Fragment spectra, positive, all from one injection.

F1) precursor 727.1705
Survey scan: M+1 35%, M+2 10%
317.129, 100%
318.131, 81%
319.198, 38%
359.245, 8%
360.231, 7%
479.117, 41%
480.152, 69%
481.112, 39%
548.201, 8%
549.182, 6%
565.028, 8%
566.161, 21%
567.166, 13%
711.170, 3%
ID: Ranked ion formulas (unconfirmed): C25H36N4O19P+ (96% of fragment height). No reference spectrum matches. It comes off at 38.0 min. CE 35.

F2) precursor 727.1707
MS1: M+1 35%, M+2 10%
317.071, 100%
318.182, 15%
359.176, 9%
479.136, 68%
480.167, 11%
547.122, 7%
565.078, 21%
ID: Ranked ion formulas (unconfirmed): C25H36N4O19P+ (95% of fragment height). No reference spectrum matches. It comes off at 38.3 min. CE 35.

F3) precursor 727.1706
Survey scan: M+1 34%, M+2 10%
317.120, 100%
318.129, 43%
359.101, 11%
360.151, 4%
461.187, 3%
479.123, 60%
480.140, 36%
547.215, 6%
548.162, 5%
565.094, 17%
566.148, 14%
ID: Ranked ion formulas (unconfirmed): C25H36N4O19P+ (98% of fragment height). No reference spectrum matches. It comes off at 38.4 min. CE 35.

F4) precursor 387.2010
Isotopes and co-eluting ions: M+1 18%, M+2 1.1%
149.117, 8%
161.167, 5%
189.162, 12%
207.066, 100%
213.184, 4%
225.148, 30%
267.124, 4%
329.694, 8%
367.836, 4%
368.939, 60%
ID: Precursor loses C6H10O5 to 225.148. No confident formula. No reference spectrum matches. It comes off at 38.7 min. CE 35.

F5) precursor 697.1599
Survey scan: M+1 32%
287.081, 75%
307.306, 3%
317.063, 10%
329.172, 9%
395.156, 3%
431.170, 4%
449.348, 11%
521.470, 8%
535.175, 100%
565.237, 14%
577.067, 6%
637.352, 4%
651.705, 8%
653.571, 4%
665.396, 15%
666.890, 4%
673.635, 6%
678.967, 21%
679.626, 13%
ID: Tentative composition C30H33O19+. This scan alone may not settle the call. Much of the strong signal is not assigned to this ion. It comes off at 38.8 min. CE 35.

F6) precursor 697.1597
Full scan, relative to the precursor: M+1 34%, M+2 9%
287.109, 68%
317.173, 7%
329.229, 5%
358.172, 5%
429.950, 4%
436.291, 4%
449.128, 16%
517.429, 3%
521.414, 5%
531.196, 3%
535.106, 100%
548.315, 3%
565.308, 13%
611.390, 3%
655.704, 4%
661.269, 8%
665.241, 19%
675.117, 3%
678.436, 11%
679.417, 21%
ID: Tentative composition C30H33O19+. This scan alone may not settle the call. It comes off at 38.8 min. CE 35.

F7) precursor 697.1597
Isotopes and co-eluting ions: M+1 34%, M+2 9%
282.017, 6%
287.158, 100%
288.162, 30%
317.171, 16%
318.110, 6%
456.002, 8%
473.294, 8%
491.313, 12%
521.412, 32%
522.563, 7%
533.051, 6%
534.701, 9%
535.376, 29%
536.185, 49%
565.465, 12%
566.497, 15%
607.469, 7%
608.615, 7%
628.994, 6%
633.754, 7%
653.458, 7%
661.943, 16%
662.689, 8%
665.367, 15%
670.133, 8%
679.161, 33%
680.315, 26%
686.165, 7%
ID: Tentative composition C30H33O19+. This scan alone may not settle the call. Much of the strong signal is not assigned to this ion. It comes off at 38.8 min. CE 35.

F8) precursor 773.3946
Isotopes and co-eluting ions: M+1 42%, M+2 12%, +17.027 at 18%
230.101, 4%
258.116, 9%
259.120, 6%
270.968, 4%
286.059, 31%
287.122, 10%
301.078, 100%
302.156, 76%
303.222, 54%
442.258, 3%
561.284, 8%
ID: Tentative composition C38H61O16+. This scan alone may not settle the call. Much of the strong signal is not assigned to this ion. It comes off at 38.9 min. CE 35.

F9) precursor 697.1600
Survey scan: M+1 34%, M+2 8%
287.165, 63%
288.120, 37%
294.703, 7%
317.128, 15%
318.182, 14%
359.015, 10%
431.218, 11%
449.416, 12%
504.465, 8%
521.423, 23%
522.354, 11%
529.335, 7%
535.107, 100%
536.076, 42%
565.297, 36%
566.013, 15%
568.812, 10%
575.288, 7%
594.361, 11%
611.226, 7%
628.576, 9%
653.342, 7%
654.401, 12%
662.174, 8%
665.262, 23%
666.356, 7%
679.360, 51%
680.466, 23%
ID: Tentative composition C30H33O19+. This scan alone may not settle the call. It comes off at 38.9 min. CE 35.

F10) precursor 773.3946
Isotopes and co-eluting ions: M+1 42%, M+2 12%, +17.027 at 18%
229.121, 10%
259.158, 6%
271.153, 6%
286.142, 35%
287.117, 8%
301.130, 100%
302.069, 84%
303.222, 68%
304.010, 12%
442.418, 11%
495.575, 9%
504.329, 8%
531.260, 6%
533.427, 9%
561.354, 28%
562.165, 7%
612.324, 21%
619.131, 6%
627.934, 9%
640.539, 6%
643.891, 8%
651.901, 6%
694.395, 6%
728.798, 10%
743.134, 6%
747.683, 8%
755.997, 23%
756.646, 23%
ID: Tentative composition C38H61O16+. This scan alone may not settle the call. It comes off at 38.9 min. CE 35.

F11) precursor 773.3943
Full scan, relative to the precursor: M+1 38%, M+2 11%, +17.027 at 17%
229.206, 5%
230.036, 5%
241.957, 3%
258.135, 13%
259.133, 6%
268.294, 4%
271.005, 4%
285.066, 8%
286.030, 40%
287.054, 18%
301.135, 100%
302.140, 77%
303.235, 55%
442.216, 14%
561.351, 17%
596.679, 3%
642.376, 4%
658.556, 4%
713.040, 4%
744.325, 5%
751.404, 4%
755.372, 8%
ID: Tentative composition C38H61O16+. This scan alone may not settle the call. Much of the strong signal is not assigned to this ion. It comes off at 39.0 min. CE 35.

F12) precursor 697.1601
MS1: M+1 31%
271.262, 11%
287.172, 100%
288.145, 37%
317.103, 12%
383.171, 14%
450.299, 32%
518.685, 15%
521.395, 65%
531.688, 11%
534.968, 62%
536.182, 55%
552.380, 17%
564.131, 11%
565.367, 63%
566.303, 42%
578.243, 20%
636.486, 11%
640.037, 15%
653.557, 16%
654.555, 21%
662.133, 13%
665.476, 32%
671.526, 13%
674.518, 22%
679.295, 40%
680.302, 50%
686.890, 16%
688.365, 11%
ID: Tentative composition C30H33O19+. This scan alone may not settle the call. Much of the strong signal is not assigned to this ion. It comes off at 39.0 min. CE 35.

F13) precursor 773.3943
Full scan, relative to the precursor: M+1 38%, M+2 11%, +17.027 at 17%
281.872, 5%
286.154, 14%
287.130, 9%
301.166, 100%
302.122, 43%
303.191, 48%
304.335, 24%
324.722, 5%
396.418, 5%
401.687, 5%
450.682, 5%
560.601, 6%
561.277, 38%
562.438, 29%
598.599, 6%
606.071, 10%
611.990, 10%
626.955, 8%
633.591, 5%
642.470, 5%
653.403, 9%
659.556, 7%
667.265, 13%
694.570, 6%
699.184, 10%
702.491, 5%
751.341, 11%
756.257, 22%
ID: Tentative composition C38H61O16+. It comes off at 39.0 min. CE 35.

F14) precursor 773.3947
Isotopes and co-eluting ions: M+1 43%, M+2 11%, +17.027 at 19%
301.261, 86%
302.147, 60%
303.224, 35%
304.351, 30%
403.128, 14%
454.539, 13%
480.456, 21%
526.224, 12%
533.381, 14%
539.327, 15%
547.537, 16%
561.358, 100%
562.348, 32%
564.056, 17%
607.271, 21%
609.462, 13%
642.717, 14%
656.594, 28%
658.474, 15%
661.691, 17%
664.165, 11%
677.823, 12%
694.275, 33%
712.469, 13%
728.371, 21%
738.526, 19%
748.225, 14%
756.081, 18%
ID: Tentative composition C38H61O16+. This scan alone may not settle the call. Much of the strong signal is not assigned to this ion. It comes off at 39.0 min. CE 35.

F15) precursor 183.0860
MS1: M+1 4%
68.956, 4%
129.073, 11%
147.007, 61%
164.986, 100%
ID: Tentative composition C6H15O6+. Much of the strong signal is not assigned to this ion. It comes off at 39.1 min. CE 35.

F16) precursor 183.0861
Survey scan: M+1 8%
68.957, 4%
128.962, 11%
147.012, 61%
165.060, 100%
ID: Tentative composition C6H15O6+. Much of the strong signal is not assigned to this ion. It comes off at 39.2 min. CE 35.

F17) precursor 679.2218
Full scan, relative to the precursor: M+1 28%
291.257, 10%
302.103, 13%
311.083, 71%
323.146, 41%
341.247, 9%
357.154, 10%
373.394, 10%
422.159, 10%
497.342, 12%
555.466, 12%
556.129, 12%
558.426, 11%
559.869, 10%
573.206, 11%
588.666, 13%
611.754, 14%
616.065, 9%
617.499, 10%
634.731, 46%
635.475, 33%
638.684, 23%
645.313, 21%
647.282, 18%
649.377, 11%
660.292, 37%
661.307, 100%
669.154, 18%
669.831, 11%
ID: Tentative composition C30H40NaO16+. This scan alone may not settle the call. Much of the strong signal is not assigned to this ion. It comes off at 39.3 min. CE 35.

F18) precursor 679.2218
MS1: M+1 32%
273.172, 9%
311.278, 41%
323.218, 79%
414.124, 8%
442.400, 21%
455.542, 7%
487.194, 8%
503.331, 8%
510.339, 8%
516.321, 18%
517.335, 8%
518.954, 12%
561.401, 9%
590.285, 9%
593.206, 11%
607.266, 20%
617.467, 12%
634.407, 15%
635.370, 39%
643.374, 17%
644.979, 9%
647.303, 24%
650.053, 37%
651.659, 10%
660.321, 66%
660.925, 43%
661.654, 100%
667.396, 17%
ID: Tentative composition C30H40NaO16+. This scan alone may not settle the call. Much of the strong signal is not assigned to this ion. It comes off at 39.4 min. CE 35.

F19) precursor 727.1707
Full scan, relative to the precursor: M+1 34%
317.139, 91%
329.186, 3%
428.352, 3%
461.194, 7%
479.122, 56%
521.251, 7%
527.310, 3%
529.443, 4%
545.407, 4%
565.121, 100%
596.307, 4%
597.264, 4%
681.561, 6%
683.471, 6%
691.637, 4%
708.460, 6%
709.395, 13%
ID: Tentative composition C31H35O20+. It comes off at 39.6 min. CE 35.
Peak assignments: 317.139 = C18H21O5+; 565.121 = C25H25O15+

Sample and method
Listed for the study as a whole: Petroselinum crispum, blank sample
MS platform: LTQ-FT (Thermo Fisher Scientific)
Sample: cultivar: Paramount; organism: Petroselinum crispum; tissue: shoot; treatment: cultivation shelf grown, 34S labeled
Data set: LC-MS analysis of parsley
